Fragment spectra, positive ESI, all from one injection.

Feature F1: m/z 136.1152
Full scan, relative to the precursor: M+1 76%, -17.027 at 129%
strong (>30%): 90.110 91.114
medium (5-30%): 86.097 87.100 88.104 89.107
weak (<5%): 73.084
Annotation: Precursor loses CH2O2 to 90.110. Eluted at 5.3 min. CE 30.

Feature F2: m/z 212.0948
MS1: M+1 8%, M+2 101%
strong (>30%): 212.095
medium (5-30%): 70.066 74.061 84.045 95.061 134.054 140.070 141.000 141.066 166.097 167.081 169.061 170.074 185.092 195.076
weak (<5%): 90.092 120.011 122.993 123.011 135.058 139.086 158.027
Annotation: Best ion formula, uncertain: C7H18NO4S+. This spectrum alone may not be enough to confirm it. Eluted at 5.3 min. CE 30.

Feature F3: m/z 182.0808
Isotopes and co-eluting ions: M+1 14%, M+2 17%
strong (>30%): 136.076 [C8H10NO+]
medium (5-30%): 119.049 [C8H7O+] 137.079 156.088 165.054 [C9H9O3+] 182.081 [precursor]
Annotation: [M+H]+ of C9H11NO3; a weak lead is Tyrosine, NC(Cc1ccc(O)cc1)C(=O)O or something close to it. Eluted at 5.3 min. CE 30.
Candidates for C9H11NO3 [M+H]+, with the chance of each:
Tyrosine, NC(Cc1ccc(O)cc1)C(=O)O (0.44)
not listed (0.56)

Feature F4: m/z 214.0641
strong (>30%): 74.061 [C3H8NO+] 84.045 [C4H6NO+] 95.061 [C5H7N2+] 120.011 [C3H6NO2S+] 126.003 140.070 [C7H10NO2+] 141.000 [C6H5O2S+] 158.027 [C6H8NO2S+] 170.074 [C7H12N3S+] 212.095 214.064 [precursor]
medium (5-30%): 57.071 [C4H9+] 70.066 [C4H8N+] 83.061 [C4H7N2+] 95.050 [C6H7O+] 110.071 [C5H8N3+] 125.000 151.983 167.081 [C8H11N2O2+] 169.061 195.076 199.071
Annotation: Ion C8H12N3O2S+, likely [M+H]+ of C8H11N3O2S; structure open. This scan alone may not settle the call. The spectrum may be mixed. Eluted at 5.3 min. CE 30.

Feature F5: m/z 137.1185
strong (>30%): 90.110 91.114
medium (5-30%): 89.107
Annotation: Precursor loses CH2O2 to 91.114. The spectrum may be mixed. Eluted at 5.3 min. CE 30.

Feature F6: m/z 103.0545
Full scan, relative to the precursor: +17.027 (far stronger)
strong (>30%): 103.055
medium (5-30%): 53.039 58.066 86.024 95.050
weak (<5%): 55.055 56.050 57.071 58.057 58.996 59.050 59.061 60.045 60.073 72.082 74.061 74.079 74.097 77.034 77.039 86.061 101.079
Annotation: Best ion formula, uncertain: C8H7+. This scan alone may not settle the call. Eluted at 5.1 min. CE 30.

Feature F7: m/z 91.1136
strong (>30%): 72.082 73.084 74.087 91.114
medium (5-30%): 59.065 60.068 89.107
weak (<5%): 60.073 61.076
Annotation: Precursor loses NH3 to 74.087. Eluted at 5.4 min. CE 30.

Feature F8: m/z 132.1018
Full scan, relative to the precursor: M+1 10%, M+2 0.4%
strong (>30%): 86.097 [C5H12N+]
medium (5-30%): 87.100
Annotation: Ion C6H14NO2+, likely [M+H]+ of C6H13NO2; structure open. Class: Carboxylic acids and derivatives. Eluted at 5.3 min. CE 30.
Candidates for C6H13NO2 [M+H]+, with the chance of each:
Leucine, CC(C)CC(N)C(=O)O (0.37)
Isoleucine, CCC(C)C(N)C(=O)O (0.05)
not listed (0.58)

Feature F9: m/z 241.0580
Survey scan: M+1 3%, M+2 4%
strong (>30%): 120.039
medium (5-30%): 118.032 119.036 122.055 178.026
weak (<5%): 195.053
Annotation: Best ion formula, uncertain: C7H15N2O3S2+. What was isolated is the M+2 isotope of that ion. Eluted at 5.3 min. CE 30.

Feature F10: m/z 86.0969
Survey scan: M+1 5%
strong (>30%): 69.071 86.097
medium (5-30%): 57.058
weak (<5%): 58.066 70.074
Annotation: Precursor loses NH3 to 69.071. Fragments with one fitting formula: 69.071 C5H9+. Eluted at 5.3 min. CE 30.

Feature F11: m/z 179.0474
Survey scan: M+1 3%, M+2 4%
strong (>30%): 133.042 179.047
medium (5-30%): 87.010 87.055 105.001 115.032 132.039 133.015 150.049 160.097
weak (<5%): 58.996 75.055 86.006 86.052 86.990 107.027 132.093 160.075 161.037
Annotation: Precursor loses CH2O2 to 133.042, CH2O2 + H2O to 115.032. Fragments with one fitting formula: 87.055 C3H7N2O+, 75.055 C2H7N2O+. Eluted at 5.2 min. CE 30.

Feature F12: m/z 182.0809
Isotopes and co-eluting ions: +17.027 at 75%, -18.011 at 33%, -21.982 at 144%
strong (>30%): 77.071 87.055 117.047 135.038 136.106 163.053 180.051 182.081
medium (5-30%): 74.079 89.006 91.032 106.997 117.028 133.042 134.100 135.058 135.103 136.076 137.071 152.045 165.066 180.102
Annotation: Composition C9H12NO3+; not identified further. This scan alone may not settle the call. Some main peaks are unassigned, so the spectrum may be mixed. Eluted at 5.1 min. CE 30.

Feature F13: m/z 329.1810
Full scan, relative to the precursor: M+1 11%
strong (>30%): 118.086 [C5H12NO2+] 186.123 [C8H16N3O2+]
medium (5-30%): 70.066 [C4H8N+] 72.081 [C4H10N+] 116.071 [C5H10NO2+] 119.090 120.081 [C8H10N+] 166.086 [C9H12NO2+] 169.097 [C8H13N2O2+] 187.108 [C8H15N2O3+] 212.103 [C9H14N3O3+] 285.032
weak (<5%): 141.102 [C7H13N2O+]
Annotation: [M+H]+ of C14H24N4O5; a weak lead is Asn-Val-Pro, CC(C)C(NC(=O)C(N)CC(N)=O)C(=O)N1CCCC1C(=O)O or something close to it. This scan alone may not settle the call. Eluted at 5.2 min. CE 30.
Candidates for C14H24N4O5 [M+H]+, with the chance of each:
Asn-Val-Pro, CC(C)C(NC(=O)C(N)CC(N)=O)C(=O)N1CCCC1C(=O)O (0.55)
not listed (0.45)

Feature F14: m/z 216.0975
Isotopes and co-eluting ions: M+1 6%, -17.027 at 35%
strong (>30%): 141.000 181.060 [C8H9N2O3+] 199.071 [C8H11N2O4+]
medium (5-30%): 70.066 [C4H8N+] 74.061 [C3H8NO+] 94.990 95.050 [C6H7O+] 95.061 [C5H7N2+] 110.071 [C5H8N3+] 116.071 [C5H10NO2+] 120.011 125.035 [C5H5N2O2+] 126.003 151.983 155.045 [C6H7N2O3+] 157.061 [C6H9N2O3+] 158.027 170.074 171.077 172.042 200.074 214.064
Annotation: Ion C8H14N3O4+, likely [M+H]+ of C8H13N3O4; structure open. Eluted at 5.3 min. CE 30.

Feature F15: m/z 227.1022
strong (>30%): 70.066 [C4H8N+] 84.045 [C4H6NO+] 84.081 [C5H10N+] 92.062 [C7H8+•] 116.071 [C5H10NO2+]
medium (5-30%): 74.052 93.065 108.092 118.041 [C8H6O+•] 119.044 [C3H7N2O3+] 122.071 181.097 [C9H13N2O2+] 190.117 191.120 192.123 208.127 209.092 [C10H13N2O3+] 209.130 210.087 210.134 225.098 227.102 [precursor]
Annotation: Ion C10H15N2O4+, likely [M+H]+ of C10H14N2O4; structure open. The spectrum may be mixed. Eluted at 5.2 min. CE 30.

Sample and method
Species: Mus musculus gut microbiota
MS platform: Thermo Q Exactive Orbitrap
Sample metadata: dose: 4 g/L; time: 24 h; material: culture medium of fecal microbiota; method: HILIC positive mode; treatment: 13C-inulin; chromatography: HILIC; SeQuant ZIC-HILIC (150 x 2.1mm, 5um)
Title: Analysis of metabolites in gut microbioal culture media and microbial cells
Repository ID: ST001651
